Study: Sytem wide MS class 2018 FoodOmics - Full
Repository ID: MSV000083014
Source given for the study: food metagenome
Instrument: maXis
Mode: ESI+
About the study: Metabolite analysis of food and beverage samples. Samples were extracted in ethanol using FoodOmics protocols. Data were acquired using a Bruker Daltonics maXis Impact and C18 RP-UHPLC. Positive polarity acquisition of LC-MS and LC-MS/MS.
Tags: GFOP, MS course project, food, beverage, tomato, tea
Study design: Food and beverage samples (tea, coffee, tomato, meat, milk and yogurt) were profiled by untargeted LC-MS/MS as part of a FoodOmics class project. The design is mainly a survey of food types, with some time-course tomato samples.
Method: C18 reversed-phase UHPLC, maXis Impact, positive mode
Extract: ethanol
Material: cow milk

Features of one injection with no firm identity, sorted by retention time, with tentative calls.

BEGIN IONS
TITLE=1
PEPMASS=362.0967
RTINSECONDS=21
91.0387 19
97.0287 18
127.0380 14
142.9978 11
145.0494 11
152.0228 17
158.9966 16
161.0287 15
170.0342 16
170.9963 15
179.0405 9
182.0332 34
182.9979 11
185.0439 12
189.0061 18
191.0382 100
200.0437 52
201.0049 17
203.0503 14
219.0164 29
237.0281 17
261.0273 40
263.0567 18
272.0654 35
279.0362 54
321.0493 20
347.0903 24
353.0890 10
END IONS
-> Neutral losses: C6H10O5 to 200.0437, C6H12O6 to 182.0332. By mass alone: 142.9978 C5H3O5+, 97.0287 C5H5O2+, 91.0387 C3H7O3+. No formula scored well. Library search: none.

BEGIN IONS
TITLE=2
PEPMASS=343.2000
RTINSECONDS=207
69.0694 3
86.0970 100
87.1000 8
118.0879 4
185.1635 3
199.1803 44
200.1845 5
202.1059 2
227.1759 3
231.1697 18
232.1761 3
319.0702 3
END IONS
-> By mass alone: 86.0970 C5H12N+. Often a marker: 86.0970 (leucine or isoleucine immonium); isomers are possible. Candidate ion formulas, none certain: C20H27N2O3+ 0.27. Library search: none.

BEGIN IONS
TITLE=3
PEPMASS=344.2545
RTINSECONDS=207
69.0706 3
86.0969 100 C5H12N+
87.1004 6
118.0855 2
145.0496 2
185.1674 2
199.1799 27 C11H23N2O+
200.1841 4
202.1048 2
227.1734 3
231.1706 13 C11H23N2O3+
232.1699 2
END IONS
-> [M+H]+ of C17H33N3O4; a weak lead is Leu-Ile-Val, CCC(C)C(NC(=O)C(N)CC(C)C)C(=O)NC(C(=O)O)C(C)C or something close to it.
Candidates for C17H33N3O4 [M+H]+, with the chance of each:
- Ile-Ile-Val, CCC(C)C(N)C(=O)NC(C(=O)NC(C(=O)O)C(C)C)C(C)CC (0.18)
- Leu-Ile-Val, CCC(C)C(NC(=O)C(N)CC(C)C)C(=O)NC(C(=O)O)C(C)C (0.07)
- Ile-Leu-Val, CCC(C)C(N)C(=O)NC(CC(C)C)C(=O)NC(C(=O)O)C(C)C (0.07)
- Leu-Leu-Val, CC(C)CC(N)C(=O)NC(CC(C)C)C(=O)NC(C(=O)O)C(C)C (0.05)
- something else (0.63)

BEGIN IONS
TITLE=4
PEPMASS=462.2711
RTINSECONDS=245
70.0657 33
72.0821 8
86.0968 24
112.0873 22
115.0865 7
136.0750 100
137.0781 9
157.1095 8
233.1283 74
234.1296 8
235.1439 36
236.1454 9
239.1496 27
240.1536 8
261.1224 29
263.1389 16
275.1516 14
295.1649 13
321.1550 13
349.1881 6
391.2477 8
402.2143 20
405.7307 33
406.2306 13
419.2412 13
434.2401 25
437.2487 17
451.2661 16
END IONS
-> Neutral losses: C2H4 to 434.2401. By mass alone: 115.0865 C5H11N2O+, 86.0968 C5H12N+, 70.0657 C4H8N+. Often a marker: 86.0968 (leucine or isoleucine immonium), 70.0657 (proline immonium); isomers are possible. No formula scored well. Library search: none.

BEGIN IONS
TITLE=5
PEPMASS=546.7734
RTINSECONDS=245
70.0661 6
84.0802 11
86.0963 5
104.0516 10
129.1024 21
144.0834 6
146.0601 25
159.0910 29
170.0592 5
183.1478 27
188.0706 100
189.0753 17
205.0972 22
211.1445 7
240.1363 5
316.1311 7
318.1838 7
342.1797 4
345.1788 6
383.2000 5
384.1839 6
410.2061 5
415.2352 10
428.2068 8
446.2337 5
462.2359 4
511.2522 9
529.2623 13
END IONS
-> By mass alone: 159.0910 C10H11N2+, 129.1024 C6H13N2O+, 84.0802 C5H10N+. Often a marker: 159.0910 (tryptophan immonium); isomers are possible. No formula scored well. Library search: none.

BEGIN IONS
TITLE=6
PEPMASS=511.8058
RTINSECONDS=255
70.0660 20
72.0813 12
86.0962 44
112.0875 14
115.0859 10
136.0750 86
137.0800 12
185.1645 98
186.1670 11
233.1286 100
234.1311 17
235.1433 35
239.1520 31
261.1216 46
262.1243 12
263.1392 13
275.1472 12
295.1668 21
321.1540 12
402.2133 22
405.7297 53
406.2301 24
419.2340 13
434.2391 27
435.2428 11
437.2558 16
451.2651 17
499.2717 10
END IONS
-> By mass alone: 115.0859 C5H11N2O+, 86.0962 C5H12N+, 72.0813 C4H10N+. Often a marker: 86.0962 (leucine or isoleucine immonium); isomers are possible. No formula scored well. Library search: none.

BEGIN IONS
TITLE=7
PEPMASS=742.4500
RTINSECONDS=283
120.0821 10
127.0858 11 C6H11N2O+
155.0805 36 C7H11N2O2+
183.1490 55 C10H19N2O+
184.1506 9
211.1433 85 C11H19N2O2+
212.1460 10
217.1321 11
231.1689 40
245.1261 10
274.1555 10 C15H20N3O2+
284.1374 22
302.1501 25 C16H20N3O3+
324.2303 23
358.2114 10 C20H28N3O3+
370.2108 9 C21H28N3O3+
399.2014 39
400.2027 13
441.3074 100 C22H41N4O5+
442.3067 28 C26H40N3O3+
443.3087 9
484.2923 26
485.2975 10
512.2889 29 C29H40N2O6+•
597.3768 18
625.3734 29
626.3759 20 C35H52N3O7+
742.4487 46 C38H60N7O8+ (precursor)
END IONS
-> [M+H]+ of C38H59N7O8; a weak lead is CCC(C)C(NC(=O)C(NC(=O)C1CCCN1C(=O)C(Cc1ccccc1)NC(=O)C1CCCN1C(=O)CN)C(C)CC)C(=O)NC(C(=O)O)C(C)C or something close to it.
Candidates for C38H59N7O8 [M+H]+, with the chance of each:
- CCC(C)C(NC(=O)C(NC(=O)C1CCCN1C(=O)C(Cc1ccccc1)NC(=O)C1CCCN1C(=O)CN)C(C)CC)C(=O)NC(C(=O)O)C(C)C (0.42)
- CCC(C)C(NC(=O)C1CCCN1C(=O)C(Cc1ccccc1)NC(=O)C1CCCN1C(=O)CN)C(=O)NC(CC(C)C)C(=O)NC(C(=O)O)C(C)C (0.12)
- something else (0.46)

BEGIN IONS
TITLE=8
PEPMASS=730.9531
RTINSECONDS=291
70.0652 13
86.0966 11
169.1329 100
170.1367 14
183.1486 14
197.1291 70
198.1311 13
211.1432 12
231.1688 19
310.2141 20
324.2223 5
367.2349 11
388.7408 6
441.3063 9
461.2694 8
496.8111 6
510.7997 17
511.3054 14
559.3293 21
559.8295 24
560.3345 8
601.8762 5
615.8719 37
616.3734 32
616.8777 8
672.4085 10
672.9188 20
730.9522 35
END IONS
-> By mass alone: 86.0966 C5H12N+, 70.0652 C4H8N+. No formula scored well. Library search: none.

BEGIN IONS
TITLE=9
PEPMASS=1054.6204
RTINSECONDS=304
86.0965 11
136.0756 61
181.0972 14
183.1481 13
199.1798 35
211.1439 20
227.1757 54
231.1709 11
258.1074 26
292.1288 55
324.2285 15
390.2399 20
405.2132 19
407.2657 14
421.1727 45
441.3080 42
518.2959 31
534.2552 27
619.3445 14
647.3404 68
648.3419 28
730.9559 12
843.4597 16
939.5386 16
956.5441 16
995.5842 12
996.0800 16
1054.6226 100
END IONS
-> By mass alone: 136.0756 C8H10NO+, 86.0965 C5H12N+. Often a marker: 136.0756 (tyrosine immonium), 86.0965 (leucine or isoleucine immonium); isomers are possible. No formula scored well. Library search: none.

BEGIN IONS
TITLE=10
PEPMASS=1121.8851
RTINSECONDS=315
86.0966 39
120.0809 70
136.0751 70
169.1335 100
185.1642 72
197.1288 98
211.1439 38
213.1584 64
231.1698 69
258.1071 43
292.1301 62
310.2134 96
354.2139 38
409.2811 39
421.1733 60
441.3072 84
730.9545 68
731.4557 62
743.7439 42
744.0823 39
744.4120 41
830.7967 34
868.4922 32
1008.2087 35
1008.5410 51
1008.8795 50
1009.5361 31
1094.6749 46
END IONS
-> By mass alone: 169.1335 C9H17N2O+, 120.0809 C8H10N+, 86.0966 C5H12N+. Often a marker: 120.0809 (phenylalanine immonium), 86.0966 (leucine or isoleucine immonium); isomers are possible. No formula scored well. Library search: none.

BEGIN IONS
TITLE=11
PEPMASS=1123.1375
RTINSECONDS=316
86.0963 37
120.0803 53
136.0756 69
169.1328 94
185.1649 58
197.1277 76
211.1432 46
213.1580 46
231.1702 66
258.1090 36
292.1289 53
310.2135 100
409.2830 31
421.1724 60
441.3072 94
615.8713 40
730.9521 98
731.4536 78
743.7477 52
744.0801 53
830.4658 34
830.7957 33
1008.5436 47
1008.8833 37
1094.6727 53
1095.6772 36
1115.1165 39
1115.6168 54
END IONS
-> By mass alone: 136.0756 C8H10NO+, 120.0803 C8H10N+, 86.0963 C5H12N+. Often a marker: 136.0756 (tyrosine immonium), 120.0803 (phenylalanine immonium), 86.0963 (leucine or isoleucine immonium); isomers are possible. No formula scored well. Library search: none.

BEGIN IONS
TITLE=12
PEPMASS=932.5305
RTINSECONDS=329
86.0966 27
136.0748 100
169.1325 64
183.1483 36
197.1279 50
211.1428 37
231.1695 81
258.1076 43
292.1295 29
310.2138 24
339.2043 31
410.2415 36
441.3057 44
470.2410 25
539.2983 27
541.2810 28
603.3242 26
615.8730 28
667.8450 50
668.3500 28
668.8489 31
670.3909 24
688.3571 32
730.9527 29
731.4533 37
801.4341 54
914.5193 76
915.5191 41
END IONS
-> Neutral losses: H2O to 914.5193. By mass alone: 86.0966 C5H12N+. Often a marker: 86.0966 (leucine or isoleucine immonium); isomers are possible. No formula scored well. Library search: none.

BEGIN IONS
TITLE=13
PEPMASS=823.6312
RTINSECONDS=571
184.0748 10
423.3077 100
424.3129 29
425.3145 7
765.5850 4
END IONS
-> Tentative composition C46H88NaO10+.

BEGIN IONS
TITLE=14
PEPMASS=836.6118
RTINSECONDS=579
207.9955 2
238.2541 7
256.2622 32 C16H34NO+
257.2678 3
274.2721 13 C16H36NO2+
284.2951 3
476.4834 4 C32H62NO+
477.4933 2
494.4936 100 C32H64NO2+
495.4984 42
496.4948 4
512.5057 59
513.5078 25
514.5092 3
652.5981 2
653.5490 4
778.6010 4 C42H84NO11+
END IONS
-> Likely the lipid Hex2Cer 32:0;O2 (C44H85NO13, [M+H]+).

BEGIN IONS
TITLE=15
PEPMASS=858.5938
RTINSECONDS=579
236.2426 5
262.2484 10
264.2674 10 C18H34N+
265.2679 5
500.4797 5
518.4926 11
603.5372 6
689.5708 15
690.5609 4 C40H77NNaO6+
800.7025 5
858.5938 100 C44H85NNaO13+ (precursor)
END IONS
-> A weak lead: Hex2Cer 32:0;O2, C44H85NO13, [M+Na]+. This ion alone may not settle the call.
